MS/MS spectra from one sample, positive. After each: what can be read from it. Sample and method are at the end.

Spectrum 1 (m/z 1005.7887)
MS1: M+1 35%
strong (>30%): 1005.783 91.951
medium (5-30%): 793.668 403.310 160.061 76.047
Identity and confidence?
Ion formula probably C65H106NaO6+. Another ion of the same compound would help confirm this. Much of the strong signal is not assigned to this ion. Eluted at 20.7 min. Collision energy 27.5.

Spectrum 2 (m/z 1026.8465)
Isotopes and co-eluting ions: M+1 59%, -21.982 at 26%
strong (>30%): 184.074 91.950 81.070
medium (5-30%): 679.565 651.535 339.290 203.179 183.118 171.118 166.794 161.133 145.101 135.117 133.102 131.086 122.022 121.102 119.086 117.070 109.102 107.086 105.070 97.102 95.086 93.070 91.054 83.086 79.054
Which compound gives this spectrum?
Low-mass fragments fit 171.118 C13H15+, 161.133 C12H17+, 145.101 C11H13+, 135.117 C10H15+, 133.102 C10H13+, 131.086 C10H11+, 121.102 C9H13+, 119.086 C9H11+, 117.070 C9H9+, 109.102 C8H13+, 107.086 C8H11+, 105.070 C8H9+, 97.102 C7H13+, 95.086 C7H11+, 93.070 C7H9+, 91.054 C7H7+, 83.086 C6H11+, 81.070 C6H9+, 79.054 C6H7+. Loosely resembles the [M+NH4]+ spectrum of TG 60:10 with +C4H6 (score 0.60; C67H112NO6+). Eluted at 20.7 min. Collision energy 27.5.

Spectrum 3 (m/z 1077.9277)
strong (>30%): 184.074 [C5H15NO4P+]
medium (5-30%): 86.097 [C5H12N+]
weak (<5%): 125.000
Best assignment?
Ion formula probably C65H126N2O7P+. (p = 0.64). Eluted at 20.6 min. Collision energy 27.5.

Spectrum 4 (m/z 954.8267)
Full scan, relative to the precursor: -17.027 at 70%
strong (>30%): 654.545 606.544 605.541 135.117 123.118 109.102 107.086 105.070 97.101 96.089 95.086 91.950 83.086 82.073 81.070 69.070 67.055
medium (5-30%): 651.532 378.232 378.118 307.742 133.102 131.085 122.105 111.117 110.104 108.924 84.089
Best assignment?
Low-mass fragments fit 135.117 C10H15+, 133.102 C10H13+, 123.118 C9H15+, 111.117 C8H15+, 109.102 C8H13+, 107.086 C8H11+, 105.070 C8H9+, 97.101 C7H13+, 95.086 C7H11+, 83.086 C6H11+, 81.070 C6H9+, 69.070 C5H9+, 67.055 C5H7+. Eluted at 20.7 min. Collision energy 27.5.

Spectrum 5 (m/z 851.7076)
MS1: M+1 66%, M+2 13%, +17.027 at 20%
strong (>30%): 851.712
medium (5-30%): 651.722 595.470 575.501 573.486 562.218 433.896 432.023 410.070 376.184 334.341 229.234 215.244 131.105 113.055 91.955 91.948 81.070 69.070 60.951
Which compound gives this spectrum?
Ion formula probably C53H96NaO6+. This scan alone may not settle the call. Eluted at 20.6 min. Collision energy 27.5.

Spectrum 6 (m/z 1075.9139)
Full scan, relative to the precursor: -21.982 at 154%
strong (>30%): 184.074 [C5H15NO4P+]
medium (5-30%): 91.954 91.949 86.097 [C5H12N+]
What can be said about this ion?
Tentatively CCCCCC=CCC=CCCCCCCCCCCCC(=O)NC(COP(=O)([O-])OCC[N+](C)(C)C)C(C=CCCCCCCCCCCCCC)OC(=O)CCCCCCCCCC=CCCCCCCCC or a related isomer (C65H123N2O7P, [M+H]+). (p = 0.51). Eluted at 20.6 min. Collision energy 27.5.

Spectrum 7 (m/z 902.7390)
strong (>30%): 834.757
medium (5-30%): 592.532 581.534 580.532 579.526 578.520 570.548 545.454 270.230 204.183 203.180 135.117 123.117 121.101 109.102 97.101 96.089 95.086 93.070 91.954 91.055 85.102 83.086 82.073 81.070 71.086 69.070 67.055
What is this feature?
Low-mass fragments fit 135.117 C10H15+, 123.117 C9H15+, 121.101 C9H13+, 109.102 C8H13+, 97.101 C7H13+, 95.086 C7H11+, 93.070 C7H9+, 91.055 C7H7+, 85.102 C6H13+, 83.086 C6H11+, 81.070 C6H9+, 71.086 C5H11+, 69.070 C5H9+, 67.055 C5H7+. The spectrum may be mixed. Eluted at 20.6 min. Collision energy 27.5.

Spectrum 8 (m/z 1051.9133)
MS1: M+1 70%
strong (>30%): 184.074 [C5H15NO4P+]
medium (5-30%): 86.097 [C5H12N+]
weak (<5%): 125.000 91.952
Best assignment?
C63H124N2O7P+; most likely C63H120NO7P as [M+NH4]+. No structure assigned. (p = 0.72). Eluted at 20.7 min. Collision energy 27.5.
Structure candidates for C63H123N2O7P [M+H]+, most likely first: 6% CCCCCCCCC=CCCCCCCCCCCCCCC(=O)OC(C=CCCCCCCCCCCCCC)C(COP(=O)([O-])OCC[N+](C)(C)C)NC(=O)CCCCCCCCCCCCCCC | 4% CCCCCCCCC=CCCCCCCCCCCCC(=O)OC(C=CCCCCCCCCCCCCC)C(COP(=O)([O-])OCC[N+](C)(C)C)NC(=O)CCCCCCCCCCCCCCCCC | 90% other

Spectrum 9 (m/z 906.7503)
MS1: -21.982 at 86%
strong (>30%): 906.749 [C58H100NO6+ precursor]
medium (5-30%): 650.515 [C42H68NO4+] 649.508 624.496 [C40H66NO4+] 623.491 135.117 [C10H15+] 95.086 [C7H11+] 91.954 91.948 83.086 [C6H11+] 81.070 [C6H9+]
weak (<5%): 601.513 600.515 [C42H66NO+] 305.719 93.070 [C7H9+] 86.050 67.055 [C5H7+]
Annotation?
Ion formula probably C58H100NO6+. Class: Glycerolipids. (p = 0.73). Eluted at 20.6 min. Collision energy 27.5.

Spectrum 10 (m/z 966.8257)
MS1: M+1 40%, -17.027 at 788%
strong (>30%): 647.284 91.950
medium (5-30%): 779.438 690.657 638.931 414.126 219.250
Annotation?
Ion formula probably C62H110NO6+. What was isolated is the M+2 isotope of that ion. Eluted at 20.6 min. Collision energy 27.5.

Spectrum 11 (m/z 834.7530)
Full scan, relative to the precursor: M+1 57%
strong (>30%): 834.756 [C52H100NO6+ precursor] 592.531 [C37H70NO4+] 570.549 [C35H72NO4+] 537.489 [C34H65O4+] 95.086 [C7H11+]
medium (5-30%): 575.505 [C37H67O4+] 563.505 [C36H67O4+] 561.489 [C36H65O4+] 545.455 535.473 [C34H63O4+] 523.474 [C33H63O4+] 263.239 [C18H31O+] 239.239 [C16H31O+] 225.222 [C15H29O+] 149.133 [C11H17+] 137.133 [C10H17+] 123.117 [C9H15+] 121.102 [C9H13+] 111.117 [C8H15+] 109.102 [C8H13+] 97.102 [C7H13+] 91.954 85.101 [C6H13+] 83.086 [C6H11+] 81.070 [C6H9+] 71.086 [C5H11+] 69.070 [C5H9+] 67.055 [C5H7+]
What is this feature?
Ion formula probably C52H100NO6+. (p = 0.58). Eluted at 20.6 min. Collision energy 27.5.

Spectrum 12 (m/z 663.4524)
strong (>30%): 551.332 [C34H48O4P+] 495.268 [C30H40O4P+]
medium (5-30%): 439.206 [C26H32O4P+] 91.954 91.949
Identity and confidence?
Tentatively Tris(2,4-di-tert-butylphenyl)phosphate, CC(C)(C)c1ccc(OP(=O)(Oc2ccc(C(C)(C)C)cc2C(C)(C)C)Oc2ccc(C(C)(C)C)cc2C(C)(C)C)c(C(C)(C)C)c1 (C42H63O4P, [M+H]+). (p = 0.69). Eluted at 20.6 min. Collision energy 27.5.
Structure candidates for C42H63O4P [M+H]+, most likely first: 69% Tris(2,4-di-tert-butylphenyl)phosphate, CC(C)(C)c1ccc(OP(=O)(Oc2ccc(C(C)(C)C)cc2C(C)(C)C)Oc2ccc(C(C)(C)C)cc2C(C)(C)C)c(C(C)(C)C)c1 | 7% tris(3,5-ditert-butylphenyl) phosphate, CC(C)(C)c1cc(OP(=O)(Oc2cc(C(C)(C)C)cc(C(C)(C)C)c2)Oc2cc(C(C)(C)C)cc(C(C)(C)C)c2)cc(C(C)(C)C)c1 | 24% other

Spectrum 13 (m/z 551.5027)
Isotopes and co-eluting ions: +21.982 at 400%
strong (>30%): 551.500 [C35H67O4+ precursor] 109.102 [C8H13+] 95.086 [C7H11+] 91.951 85.101 [C6H13+] 83.086 [C6H11+] 81.070 [C6H9+] 71.086 [C5H11+] 69.070 [C5H9+] 57.070 [C4H9+]
medium (5-30%): 212.954 183.840 76.902
Which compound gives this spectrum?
Ion formula probably C35H67O4+. Eluted at 20.6 min. Collision energy 27.5.

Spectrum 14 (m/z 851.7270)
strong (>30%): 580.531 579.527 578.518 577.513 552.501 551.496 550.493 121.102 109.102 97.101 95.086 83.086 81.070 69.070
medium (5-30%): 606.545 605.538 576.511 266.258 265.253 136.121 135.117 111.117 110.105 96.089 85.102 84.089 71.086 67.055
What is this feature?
Low-mass fragments fit 135.117 C10H15+, 121.102 C9H13+, 111.117 C8H15+, 109.102 C8H13+, 97.101 C7H13+, 95.086 C7H11+, 85.102 C6H13+, 83.086 C6H11+, 81.070 C6H9+, 71.086 C5H11+, 69.070 C5H9+, 67.055 C5H7+. The spectrum may be mixed. Eluted at 20.7 min. Collision energy 27.5.

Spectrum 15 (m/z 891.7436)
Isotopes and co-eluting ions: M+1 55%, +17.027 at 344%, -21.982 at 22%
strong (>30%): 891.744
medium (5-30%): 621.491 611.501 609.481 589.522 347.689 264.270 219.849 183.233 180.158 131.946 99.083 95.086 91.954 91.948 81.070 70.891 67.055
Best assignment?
Composition C56H100NaO6+; not identified further. This scan alone may not settle the call. Eluted at 20.7 min. Collision energy 27.5.

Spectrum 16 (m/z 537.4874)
strong (>30%): 537.491 [C34H65O4+ precursor] 278.268 109.101 [C8H13+] 95.086 [C7H11+] 91.954 91.949 85.102 [C6H13+] 81.070 [C6H9+] 75.878 71.086 [C5H11+] 67.951 57.070 [C4H9+]
Identity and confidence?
Ion formula probably C34H65O4+. Eluted at 20.6 min. Collision energy 27.5.

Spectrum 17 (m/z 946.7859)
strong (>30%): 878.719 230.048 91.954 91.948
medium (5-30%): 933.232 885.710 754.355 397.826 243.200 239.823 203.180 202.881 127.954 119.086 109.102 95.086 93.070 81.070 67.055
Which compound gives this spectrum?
Composition C59H105NNaO6+; not identified further. Another ion of the same compound would help confirm this. Much of the strong signal is not assigned to this ion. The spectrum may be mixed. Eluted at 20.6 min. Collision energy 27.5.

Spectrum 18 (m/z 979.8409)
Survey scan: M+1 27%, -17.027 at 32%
strong (>30%): 603.526 [C41H67N2O+] 121.102 [C9H13+] 119.086 [C9H11+] 109.102 [C8H13+] 107.085 [C8H11+] 105.070 [C8H9+] 95.086 [C7H11+] 91.952 81.070 [C6H9+]
medium (5-30%): 408.493 92.058 91.054 [C7H7+] 85.102 [C6H13+] 82.073 79.055 [C6H7+] 69.070 [C5H9+]
Annotation?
Ion formula probably C62H111N2O6+. Another ion of the same compound would help confirm this. (p = 0.76). Eluted at 20.7 min. Collision energy 27.5.

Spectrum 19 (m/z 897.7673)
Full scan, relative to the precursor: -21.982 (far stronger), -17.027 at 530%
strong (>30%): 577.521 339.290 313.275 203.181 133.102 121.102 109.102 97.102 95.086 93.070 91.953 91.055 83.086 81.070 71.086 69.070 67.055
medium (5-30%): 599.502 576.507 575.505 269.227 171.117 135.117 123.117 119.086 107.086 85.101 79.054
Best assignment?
Ion formula probably C57H102NO6+. Eluted at 20.7 min. Collision energy 27.5.

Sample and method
Sample origin: Mus musculus
Mass spectrometer: Thermo Q Exactive Orbitrap
Material: blood plasma
Treatment: dimethyl fumarate
Medium: high-fat diet
Sample metadata: chromatography: Reversed phase; Thermo Acclaim C30 (150 x 2.1mm,3um); diet: HFD; sample source: Plasma
Dataset: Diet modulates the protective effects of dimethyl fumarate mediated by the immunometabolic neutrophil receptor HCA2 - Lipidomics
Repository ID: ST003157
